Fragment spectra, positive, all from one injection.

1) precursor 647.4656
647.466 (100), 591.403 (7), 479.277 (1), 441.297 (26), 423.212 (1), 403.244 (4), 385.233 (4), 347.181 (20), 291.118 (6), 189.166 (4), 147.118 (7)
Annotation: Tentatively Irgafos 168, CC(C)(C)c1ccc(OP(Oc2ccc(C(C)(C)C)cc2C(C)(C)C)Oc2ccc(C(C)(C)C)cc2C(C)(C)C)c(C(C)(C)C)c1 or a related isomer (C42H63O3P, [M+H]+). Class: Benzene and substituted derivatives. Confidence 0.61. RT 69.9 min.
Possible structures for C42H63O3P [M+H]+ (probability): Irgafos 168, CC(C)(C)c1ccc(OP(Oc2ccc(C(C)(C)C)cc2C(C)(C)C)Oc2ccc(C(C)(C)C)cc2C(C)(C)C)c(C(C)(C)C)c1 0.32; tris(3,5-ditert-butylphenyl) phosphite, CC(C)(C)c1cc(OP(Oc2cc(C(C)(C)C)cc(C(C)(C)C)c2)Oc2cc(C(C)(C)C)cc(C(C)(C)C)c2)cc(C(C)(C)C)c1 0.04; other 0.64
Peak assignments: 647.466 = precursor; 591.403 = C38H56O3P+ loss of C4H8; 479.277 = C30H40O3P+; 423.212 = C26H32O3P+; 403.244 = C24H36O3P+; 189.166 = C14H21+; 147.118 = C11H15+

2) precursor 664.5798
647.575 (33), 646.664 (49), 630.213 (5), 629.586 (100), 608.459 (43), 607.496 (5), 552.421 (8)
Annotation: Likely inorganic or metal-containing ion. A better scan would help confirm this. Confidence 0.78. RT 69.1 min.

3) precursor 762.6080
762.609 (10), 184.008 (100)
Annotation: Best ion formula, uncertain: C42H85NO8P+. Confidence 0.53. RT 67.6 min.

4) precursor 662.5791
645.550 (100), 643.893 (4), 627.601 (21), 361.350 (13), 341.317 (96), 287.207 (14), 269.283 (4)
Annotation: Best ion formula, uncertain: C41H76NO5+. A better scan would help confirm this. RT 67.8 min.

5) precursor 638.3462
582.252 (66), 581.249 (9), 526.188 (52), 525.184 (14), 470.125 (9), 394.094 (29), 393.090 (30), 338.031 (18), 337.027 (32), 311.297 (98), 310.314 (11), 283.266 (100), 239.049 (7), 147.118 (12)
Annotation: Best ion formula, uncertain: C33H54NO7P2+. This ion alone may not settle the call. Confidence 0.51. RT 67.5 min.
Peak assignments: 311.297 = C20H39O2+; 310.314 = C20H40NO+; 283.266 = C18H35O2+; 147.118 = C11H15+

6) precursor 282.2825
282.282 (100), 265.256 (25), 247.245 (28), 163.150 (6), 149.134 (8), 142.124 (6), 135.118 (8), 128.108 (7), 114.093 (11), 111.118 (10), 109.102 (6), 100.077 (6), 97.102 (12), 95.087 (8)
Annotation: Tentatively the lipid FA 18:1 amide (C18H35NO, [M+H]+). Confidence 0.53. RT 66.5 min.
Peak assignments: 282.282 = precursor; 265.256 = C18H33O+ loss of NH3; 247.245 = C18H31+ loss of H2O + NH3; 149.134 = C11H17+; 142.124 = C8H16NO+; 135.118 = C10H15+; 128.108 = C7H14NO+; 114.093 = C6H12NO+; 111.118 = C8H15+; 109.102 = C8H13+; 100.077 = C5H10NO+; 97.102 = C7H13+; 95.087 = C7H11+

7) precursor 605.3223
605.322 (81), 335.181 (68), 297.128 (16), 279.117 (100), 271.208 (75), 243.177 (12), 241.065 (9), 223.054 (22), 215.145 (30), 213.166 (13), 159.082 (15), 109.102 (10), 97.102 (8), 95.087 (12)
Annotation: [M+H]+ of C33H50O6P2; probably Bis (2,4-di-tert-butylphenyl) pentaerythritol diphosphite, CC(C)(C)c1ccc(OP2OCC3(CO2)COP(Oc2ccc(C(C)(C)C)cc2C(C)(C)C)OC3)c(C(C)(C)C)c1 or a near isomer. Class: Benzene and substituted derivatives. Confidence 0.89. RT 66.7 min.
Possible structures for C33H50O6P2 [M+H]+ (probability): Bis (2,4-di-tert-butylphenyl) pentaerythritol diphosphite, CC(C)(C)c1ccc(OP2OCC3(CO2)COP(Oc2ccc(C(C)(C)C)cc2C(C)(C)C)OC3)c(C(C)(C)C)c1 0.40; other 0.60
Peak assignments: 605.322 = precursor; 271.208 = C19H27O+; 243.177 = C17H23O+; 215.145 = C15H19O+; 213.166 = C16H21+; 159.082 = C11H11O+; 109.102 = C8H13+; 97.102 = C7H13+; 95.087 = C7H11+

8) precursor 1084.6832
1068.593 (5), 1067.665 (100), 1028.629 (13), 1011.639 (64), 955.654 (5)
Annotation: Losses from the precursor: NH3 to 1067.665, C4H8 to 1028.629. RT 67.7 min.

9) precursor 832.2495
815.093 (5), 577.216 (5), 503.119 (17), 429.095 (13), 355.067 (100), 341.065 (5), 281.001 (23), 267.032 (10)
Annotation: Likely siloxane background ion. A better scan would help confirm this. Confidence 0.93. RT 69.8 min.

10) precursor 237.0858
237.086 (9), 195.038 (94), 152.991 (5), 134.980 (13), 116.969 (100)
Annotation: Reads as calcium adduct ion (CaC8H21O3S+). Confidence 0.93. RT 68.7 min.

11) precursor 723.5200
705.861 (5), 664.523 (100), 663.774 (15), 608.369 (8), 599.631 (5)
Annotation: Formula candidates: C38H76O10P+ (53% of fragment height). RT 65.8 min.

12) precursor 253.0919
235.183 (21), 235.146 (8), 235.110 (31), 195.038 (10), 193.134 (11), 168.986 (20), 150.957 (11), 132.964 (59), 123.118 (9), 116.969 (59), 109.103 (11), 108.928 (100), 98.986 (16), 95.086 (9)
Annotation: By mass alone: 109.103 C8H13+. RT 69.3 min.

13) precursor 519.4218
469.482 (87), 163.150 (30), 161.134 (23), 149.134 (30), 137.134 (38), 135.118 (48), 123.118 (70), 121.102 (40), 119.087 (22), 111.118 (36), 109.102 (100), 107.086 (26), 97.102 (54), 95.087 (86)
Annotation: By mass alone: 163.150 C12H19+, 149.134 C11H17+, 137.134 C10H17+, 135.118 C10H15+, 111.118 C8H15+, 97.102 C7H13+. RT 69.2 min.

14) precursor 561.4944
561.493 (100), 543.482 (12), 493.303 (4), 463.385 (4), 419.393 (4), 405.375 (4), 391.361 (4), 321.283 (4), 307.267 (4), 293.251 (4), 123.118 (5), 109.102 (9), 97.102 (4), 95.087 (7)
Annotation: Best ion formula, uncertain: C36H65O4+. Class: Fatty Acyls. Confidence 0.69. RT 67.1 min.
Peak assignments: 561.493 = precursor; 543.482 = C36H63O3+ loss of H2O; 463.385 = C29H51O4+ loss of C7H14; 419.393 = C28H51O2+; 405.375 = C27H49O2+; 391.361 = C26H47O2+; 321.283 = C21H37O2+; 307.267 = C20H35O2+; 293.251 = C19H33O2+; 123.118 = C9H15+; 109.102 = C8H13+; 97.102 = C7H13+; 95.087 = C7H11+

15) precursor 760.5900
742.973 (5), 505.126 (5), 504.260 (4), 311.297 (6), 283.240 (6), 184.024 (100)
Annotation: Best ion formula, uncertain: C42H83NO8P+. RT 68.2 min.

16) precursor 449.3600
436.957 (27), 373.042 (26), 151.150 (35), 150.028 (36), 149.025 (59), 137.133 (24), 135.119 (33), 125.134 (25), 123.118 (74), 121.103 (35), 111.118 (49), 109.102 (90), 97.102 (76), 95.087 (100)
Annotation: By mass alone: 151.150 C11H19+, 135.119 C10H15+, 125.134 C9H17+, 121.103 C9H13+, 111.118 C8H15+, 97.102 C7H13+. RT 65.6 min.

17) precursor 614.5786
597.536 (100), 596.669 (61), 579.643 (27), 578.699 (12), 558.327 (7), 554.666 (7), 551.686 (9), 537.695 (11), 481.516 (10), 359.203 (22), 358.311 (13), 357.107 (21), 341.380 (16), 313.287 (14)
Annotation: Best ion formula, uncertain: C37H76NO5+. A better scan would help confirm this. RT 69.0 min.

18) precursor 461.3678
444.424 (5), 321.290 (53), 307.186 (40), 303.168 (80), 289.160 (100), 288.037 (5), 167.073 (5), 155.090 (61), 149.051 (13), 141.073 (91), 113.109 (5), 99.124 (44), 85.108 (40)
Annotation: Best ion formula, uncertain: C29H49O4+. A better scan would help confirm this. Much of the strong signal is not assigned to this ion. RT 66.5 min.

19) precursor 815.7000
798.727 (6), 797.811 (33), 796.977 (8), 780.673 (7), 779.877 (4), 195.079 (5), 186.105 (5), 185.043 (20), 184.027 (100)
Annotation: Best ion formula, uncertain: C47H94N2O6P+. What was isolated is the M+2 isotope of that ion. RT 69.5 min.

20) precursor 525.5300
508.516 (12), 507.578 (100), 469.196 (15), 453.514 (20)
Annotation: Likely inorganic or metal-containing ion. Confidence 0.80. RT 65.6 min.

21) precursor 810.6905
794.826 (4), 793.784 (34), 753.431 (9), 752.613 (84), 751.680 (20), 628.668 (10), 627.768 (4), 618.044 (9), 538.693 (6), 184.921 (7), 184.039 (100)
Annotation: Probably HexCer 42:2;O2, C48H91NO8, as [M+H]+. A better scan would help confirm this. Confidence 0.78. RT 67.9 min.
Peak assignments: 752.613 = C44H82NO8+ loss of C4H10

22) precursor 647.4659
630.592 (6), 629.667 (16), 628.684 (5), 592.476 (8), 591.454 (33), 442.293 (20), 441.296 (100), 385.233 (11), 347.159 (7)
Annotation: C42H64O3P+; most likely C42H63O3P as [M+H]+. No structure assigned. A better scan would help confirm this. Confidence 0.72. RT 67.8 min.
Possible structures for C42H63O3P [M+H]+ (probability): Irgafos 168, CC(C)(C)c1ccc(OP(Oc2ccc(C(C)(C)C)cc2C(C)(C)C)Oc2ccc(C(C)(C)C)cc2C(C)(C)C)c(C(C)(C)C)c1 0.26; tris(2,4-dibutylphenyl) phosphite, CCCCc1ccc(OP(Oc2ccc(CCCC)cc2CCCC)Oc2ccc(CCCC)cc2CCCC)c(CCCC)c1 0.07; tris(2,3-dibutylphenyl) phosphite, CCCCc1cccc(OP(Oc2cccc(CCCC)c2CCCC)Oc2cccc(CCCC)c2CCCC)c1CCCC 0.06; other 0.61

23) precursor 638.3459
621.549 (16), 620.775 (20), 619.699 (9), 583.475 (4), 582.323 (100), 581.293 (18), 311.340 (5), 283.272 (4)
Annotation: Best ion formula, uncertain: C33H54NO7P2+. This ion alone may not settle the call. Confidence 0.52. RT 69.1 min.
Peak assignments: 582.323 = C30H50NO6P2+ loss of C3H4O

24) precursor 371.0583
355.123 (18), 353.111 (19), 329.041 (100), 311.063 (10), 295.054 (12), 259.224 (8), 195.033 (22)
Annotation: Likely inorganic or metal-containing ion. A better scan would help confirm this. Confidence 0.78. RT 67.7 min.

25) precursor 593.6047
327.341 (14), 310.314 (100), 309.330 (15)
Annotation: [M+H]+ of C38H76N2O2; probably CCCCCCCCCCCCCCCCCC(=O)NCCNC(=O)CCCCCCCCCCCCCCCCC or a near isomer. Class: Fatty Acyls. Confidence 0.75. RT 67.1 min.
Possible structures for C38H76N2O2 [M+H]+ (probability): CCCCCCCCCCCCCCCCCC(=O)NCCNC(=O)CCCCCCCCCCCCCCCCC 0.75; other 0.25
Peak assignments: 327.341 = C20H43N2O+; 310.314 = C20H40NO+; 309.330 = C20H41N2+

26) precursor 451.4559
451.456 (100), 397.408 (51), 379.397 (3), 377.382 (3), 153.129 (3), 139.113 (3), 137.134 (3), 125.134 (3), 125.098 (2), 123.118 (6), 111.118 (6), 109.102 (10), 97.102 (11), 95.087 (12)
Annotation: Formula candidates: C30H59O2+ (100% of fragment height). Under C30H59O2+: fragments: 397.408 C26H53O2+, 379.397 C26H51O+, 377.382 C26H49O+, 153.129 C10H17O+, 139.113 C9H15O+, 137.134 C10H17+, 125.134 C9H17+, 125.098 C8H13O+, 123.118 C9H15+, 111.118 C8H15+, 109.102 C8H13+, 97.102 C7H13+, 95.087 C7H11+. RT 67.6 min.

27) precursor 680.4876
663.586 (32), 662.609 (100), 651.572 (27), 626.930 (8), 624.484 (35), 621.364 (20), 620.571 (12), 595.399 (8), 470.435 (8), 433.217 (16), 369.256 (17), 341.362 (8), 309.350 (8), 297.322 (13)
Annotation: Best ion formula, uncertain: C42H67NO4P+. This ion alone may not settle the call. Much of the strong signal is not assigned to this ion. RT 65.6 min.

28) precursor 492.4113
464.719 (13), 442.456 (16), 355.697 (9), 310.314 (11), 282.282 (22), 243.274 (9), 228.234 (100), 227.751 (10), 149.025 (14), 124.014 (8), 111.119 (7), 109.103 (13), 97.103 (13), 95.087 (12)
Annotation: By mass alone: 111.119 C8H15+, 109.103 C8H13+, 97.103 C7H13+. Formula candidates: C30H54NO4+ (58% of fragment height); C27H58NO4S+ (63% of fragment height). RT 67.2 min.

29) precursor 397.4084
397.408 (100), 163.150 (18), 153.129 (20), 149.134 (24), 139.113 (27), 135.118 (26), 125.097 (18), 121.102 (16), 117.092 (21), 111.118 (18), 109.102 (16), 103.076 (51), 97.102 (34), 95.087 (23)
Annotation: C26H53O2+; most likely C26H52O2 as [M+H]+. No structure assigned. Class: Fatty Acyls. Confidence 0.85. RT 67.6 min.
Possible structures for C26H52O2 [M+H]+ (probability): Methyl pentacosanoate, CCCCCCCCCCCCCCCCCCCCCCCCC(=O)OC 0.11; Ethyl tetracosanoate, CCCCCCCCCCCCCCCCCCCCCCCC(=O)OCC 0.04; octyl octadecanoate, CCCCCCCCCCCCCCCCCC(=O)OCCCCCCCC 0.03; other 0.82
Peak assignments: 397.408 = precursor; 163.150 = C12H19+; 153.129 = C10H17O+; 149.134 = C11H17+; 139.113 = C9H15O+; 135.118 = C10H15+; 125.097 = C8H13O+; 121.102 = C9H13+; 117.092 = C6H13O2+; 111.118 = C8H15+; 109.102 = C8H13+; 103.076 = C5H11O2+; 97.102 = C7H13+; 95.087 = C7H11+

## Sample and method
Species: Mus musculus
Acquired on: LTQ Orbitrap Velos
Preparation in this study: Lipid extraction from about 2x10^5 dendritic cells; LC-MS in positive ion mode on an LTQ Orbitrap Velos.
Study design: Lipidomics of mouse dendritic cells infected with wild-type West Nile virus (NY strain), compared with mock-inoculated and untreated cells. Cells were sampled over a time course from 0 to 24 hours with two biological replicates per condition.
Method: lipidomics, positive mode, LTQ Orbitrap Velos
Material: dendritic cells
Time: 8 h
Treatment: mock inoculum
Data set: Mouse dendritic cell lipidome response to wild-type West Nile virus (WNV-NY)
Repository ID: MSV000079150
